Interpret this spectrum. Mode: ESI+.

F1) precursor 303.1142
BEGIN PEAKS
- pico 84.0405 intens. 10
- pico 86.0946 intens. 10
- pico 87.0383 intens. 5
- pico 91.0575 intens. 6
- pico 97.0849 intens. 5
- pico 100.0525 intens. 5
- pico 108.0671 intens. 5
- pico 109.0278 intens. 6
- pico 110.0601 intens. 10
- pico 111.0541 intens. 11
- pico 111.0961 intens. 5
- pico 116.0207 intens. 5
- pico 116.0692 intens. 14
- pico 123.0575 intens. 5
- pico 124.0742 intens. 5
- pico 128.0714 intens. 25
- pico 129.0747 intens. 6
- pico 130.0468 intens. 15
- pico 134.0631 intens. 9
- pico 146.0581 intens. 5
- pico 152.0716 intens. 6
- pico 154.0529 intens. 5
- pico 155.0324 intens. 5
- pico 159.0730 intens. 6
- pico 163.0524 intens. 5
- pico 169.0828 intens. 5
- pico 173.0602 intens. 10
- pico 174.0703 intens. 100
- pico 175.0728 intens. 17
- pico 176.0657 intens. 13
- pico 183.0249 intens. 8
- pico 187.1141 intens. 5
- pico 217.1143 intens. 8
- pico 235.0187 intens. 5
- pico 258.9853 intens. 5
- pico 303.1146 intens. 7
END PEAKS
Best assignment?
Precursor loses C5H7NO3 to 174.0703. By mass alone: 152.0716 C8H10NO2+, 128.0714 C6H10NO2+. Elutes at 35 s.

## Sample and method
Sample origin: Mus musculus
Mass spectrometer: impact
Sample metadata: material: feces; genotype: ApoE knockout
Title: ApoE-Knockout Mice Hypoxia Antibiotics
Keywords: Fecal, Mouse, Hypoxia
Accession: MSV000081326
